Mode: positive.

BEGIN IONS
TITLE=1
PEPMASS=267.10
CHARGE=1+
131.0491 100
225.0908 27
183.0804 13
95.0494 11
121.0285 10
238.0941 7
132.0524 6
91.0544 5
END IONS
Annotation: Low-mass fragments fit 95.0494 C6H7O+, 91.0544 C7H7+. Retention time: 3.8 min.

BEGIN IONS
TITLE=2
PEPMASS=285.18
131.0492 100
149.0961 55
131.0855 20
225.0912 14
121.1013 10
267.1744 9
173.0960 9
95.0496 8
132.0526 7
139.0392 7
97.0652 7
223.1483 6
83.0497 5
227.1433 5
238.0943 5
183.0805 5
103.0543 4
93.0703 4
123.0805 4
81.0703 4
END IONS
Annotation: Low-mass fragments fit 149.0961 C10H13O+, 139.0392 C7H7O3+, 97.0652 C6H9O+, 95.0496 C6H7O+, 83.0497 C5H7O+. Retention time: 3.7 min.

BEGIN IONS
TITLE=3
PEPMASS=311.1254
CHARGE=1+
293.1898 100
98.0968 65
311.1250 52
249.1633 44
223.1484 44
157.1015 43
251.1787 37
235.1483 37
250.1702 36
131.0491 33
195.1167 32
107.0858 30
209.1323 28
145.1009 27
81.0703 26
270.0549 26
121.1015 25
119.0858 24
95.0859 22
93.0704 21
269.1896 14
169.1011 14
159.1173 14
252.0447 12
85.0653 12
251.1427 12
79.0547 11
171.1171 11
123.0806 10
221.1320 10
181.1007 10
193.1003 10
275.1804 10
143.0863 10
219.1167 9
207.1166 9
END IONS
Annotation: Low-mass fragments fit 171.1171 C13H15+, 169.1011 C13H13+, 157.1015 C12H13+, 143.0863 C11H11+, 123.0806 C8H11O+, 119.0858 C9H11+, 107.0858 C8H11+, 98.0968 C6H12N+, 95.0859 C7H11+, 93.0704 C7H9+, 85.0653 C5H9O+, 81.0703 C6H9+, 79.0547 C6H7+. Retention time: 3.7 min.

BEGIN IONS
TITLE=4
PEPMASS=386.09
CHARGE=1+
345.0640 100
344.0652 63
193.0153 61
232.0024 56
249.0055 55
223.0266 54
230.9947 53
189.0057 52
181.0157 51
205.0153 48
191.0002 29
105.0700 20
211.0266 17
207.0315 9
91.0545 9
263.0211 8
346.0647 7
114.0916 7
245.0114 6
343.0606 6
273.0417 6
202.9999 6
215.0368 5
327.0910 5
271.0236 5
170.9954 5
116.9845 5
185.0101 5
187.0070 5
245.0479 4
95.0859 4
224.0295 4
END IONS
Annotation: Low-mass fragments fit 114.0916 C6H12NO+, 105.0700 C8H9+, 91.0545 C7H7+. Retention time: 3.7 min.

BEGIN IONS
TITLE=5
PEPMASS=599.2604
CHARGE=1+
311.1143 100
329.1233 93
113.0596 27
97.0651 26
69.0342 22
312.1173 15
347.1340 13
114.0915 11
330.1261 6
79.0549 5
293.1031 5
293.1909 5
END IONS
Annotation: Low-mass fragments fit 114.0915 C6H12NO+, 113.0596 C6H9O2+, 97.0651 C6H9O+, 79.0549 C6H7+, 69.0342 C4H5O+. Retention time: 3.7 min.

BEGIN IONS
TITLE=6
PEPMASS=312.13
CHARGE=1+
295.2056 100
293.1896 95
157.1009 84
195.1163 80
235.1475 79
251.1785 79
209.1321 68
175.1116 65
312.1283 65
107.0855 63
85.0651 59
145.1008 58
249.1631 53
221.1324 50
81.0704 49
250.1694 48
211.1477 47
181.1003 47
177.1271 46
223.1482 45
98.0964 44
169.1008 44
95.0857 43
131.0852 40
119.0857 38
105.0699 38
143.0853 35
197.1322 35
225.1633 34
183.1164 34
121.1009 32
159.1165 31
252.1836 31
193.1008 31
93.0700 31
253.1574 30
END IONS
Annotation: Low-mass fragments fit 157.1009 C12H13+, 143.0853 C11H11+, 131.0852 C10H11+, 119.0857 C9H11+, 107.0855 C8H11+, 105.0699 C8H9+, 98.0964 C6H12N+, 95.0857 C7H11+, 93.0700 C7H9+, 85.0651 C5H9O+, 81.0704 C6H9+. Retention time: 3.7 min.

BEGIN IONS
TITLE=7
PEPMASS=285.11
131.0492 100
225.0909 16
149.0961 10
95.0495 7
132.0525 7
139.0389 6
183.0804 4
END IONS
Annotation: Low-mass fragments fit 149.0961 C10H13O+, 139.0389 C7H7O3+, 95.0495 C6H7O+. Retention time: 3.7 min.

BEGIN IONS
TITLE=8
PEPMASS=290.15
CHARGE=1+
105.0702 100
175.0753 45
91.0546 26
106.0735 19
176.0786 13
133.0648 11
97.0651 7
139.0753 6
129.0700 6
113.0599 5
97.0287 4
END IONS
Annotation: Low-mass fragments fit 129.0700 C10H9+, 113.0599 C6H9O2+, 105.0702 C8H9+, 97.0651 C6H9O+, 91.0546 C7H7+. Retention time: 3.7 min.

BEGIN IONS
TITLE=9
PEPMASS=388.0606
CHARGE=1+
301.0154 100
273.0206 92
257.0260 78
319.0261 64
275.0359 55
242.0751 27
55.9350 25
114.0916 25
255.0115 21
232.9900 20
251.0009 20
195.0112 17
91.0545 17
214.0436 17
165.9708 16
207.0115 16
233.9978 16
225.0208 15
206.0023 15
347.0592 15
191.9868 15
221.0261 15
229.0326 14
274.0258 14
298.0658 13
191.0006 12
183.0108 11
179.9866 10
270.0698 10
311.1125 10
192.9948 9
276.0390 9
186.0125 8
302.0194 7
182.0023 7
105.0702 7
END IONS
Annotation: Likely iron adduct ion: FeC18H20O6+. Estimated probability 0.77. Retention time: 3.7 min.

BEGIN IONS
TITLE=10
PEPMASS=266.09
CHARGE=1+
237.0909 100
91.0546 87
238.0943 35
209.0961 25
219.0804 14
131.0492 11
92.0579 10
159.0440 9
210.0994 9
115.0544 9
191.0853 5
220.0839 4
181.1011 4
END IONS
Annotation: Low-mass fragments fit 115.0544 C9H7+, 91.0546 C7H7+. Retention time: 3.7 min.

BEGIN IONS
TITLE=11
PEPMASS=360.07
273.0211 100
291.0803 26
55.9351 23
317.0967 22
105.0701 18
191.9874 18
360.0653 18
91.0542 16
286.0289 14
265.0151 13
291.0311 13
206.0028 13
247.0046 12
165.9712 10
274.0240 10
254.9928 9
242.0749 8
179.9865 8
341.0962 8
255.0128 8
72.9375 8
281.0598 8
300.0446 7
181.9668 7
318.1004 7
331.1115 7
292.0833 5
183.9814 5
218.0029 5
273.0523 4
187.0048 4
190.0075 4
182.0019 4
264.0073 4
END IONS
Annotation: Low-mass fragments fit 105.0701 C8H9+, 91.0542 C7H7+. Retention time: 3.7 min.

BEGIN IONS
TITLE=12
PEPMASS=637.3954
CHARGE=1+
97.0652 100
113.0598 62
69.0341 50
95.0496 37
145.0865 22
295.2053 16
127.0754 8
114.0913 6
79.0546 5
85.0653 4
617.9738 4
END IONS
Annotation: Low-mass fragments fit 127.0754 C7H11O2+, 114.0913 C6H12NO+, 113.0598 C6H9O2+, 97.0652 C6H9O+, 95.0496 C6H7O+, 79.0546 C6H7+, 69.0341 C4H5O+. Retention time: 3.6 min.

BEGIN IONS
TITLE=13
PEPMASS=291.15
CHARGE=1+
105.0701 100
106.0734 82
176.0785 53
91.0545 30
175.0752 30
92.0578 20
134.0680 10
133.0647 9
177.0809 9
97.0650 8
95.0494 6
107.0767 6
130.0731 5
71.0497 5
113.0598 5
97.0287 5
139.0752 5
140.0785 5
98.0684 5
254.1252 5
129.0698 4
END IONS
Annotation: Tentative composition C17H21O4+. The selected precursor is its M+2 isotope peak. Estimated probability 0.61. Retention time: 3.7 min.

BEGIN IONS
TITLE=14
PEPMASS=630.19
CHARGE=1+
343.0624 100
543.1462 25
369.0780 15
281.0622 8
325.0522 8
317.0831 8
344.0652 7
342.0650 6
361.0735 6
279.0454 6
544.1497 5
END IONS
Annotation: Unknown. Retention time: 3.7 min.

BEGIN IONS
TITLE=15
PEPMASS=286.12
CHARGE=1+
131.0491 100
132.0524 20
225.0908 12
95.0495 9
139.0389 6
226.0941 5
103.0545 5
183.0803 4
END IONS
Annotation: Low-mass fragments fit 139.0389 C7H7O3+, 103.0545 C8H7+, 95.0495 C6H7O+. Retention time: 3.7 min.

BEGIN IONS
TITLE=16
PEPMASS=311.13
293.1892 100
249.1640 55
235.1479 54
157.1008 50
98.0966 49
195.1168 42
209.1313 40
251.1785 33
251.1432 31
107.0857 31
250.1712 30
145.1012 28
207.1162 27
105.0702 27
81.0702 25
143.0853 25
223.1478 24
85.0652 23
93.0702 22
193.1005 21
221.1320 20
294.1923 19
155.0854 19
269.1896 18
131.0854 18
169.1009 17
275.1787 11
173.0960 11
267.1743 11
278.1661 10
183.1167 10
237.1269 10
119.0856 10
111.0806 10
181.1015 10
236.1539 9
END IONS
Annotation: Low-mass fragments fit 169.1009 C13H13+, 157.1008 C12H13+, 155.0854 C12H11+, 143.0853 C11H11+, 131.0854 C10H11+, 119.0856 C9H11+, 111.0806 C7H11O+, 107.0857 C8H11+, 105.0702 C8H9+, 98.0966 C6H12N+, 93.0702 C7H9+, 85.0652 C5H9O+, 81.0702 C6H9+. Retention time: 3.6 min.

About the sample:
Species: Euphorbiaceae
Instrument: Q-Exactive Plus
Preparation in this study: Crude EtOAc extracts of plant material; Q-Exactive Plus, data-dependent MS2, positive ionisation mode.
Setting: New Caledonia
Extract: ethyl acetate
Method: Q-Exactive Plus, ddMS2, positive mode
Material: plant crude extract
Data set: New Caledonian Euphorbiaceae part1
Keywords: euphorbiaceae, new-caledonia
Repository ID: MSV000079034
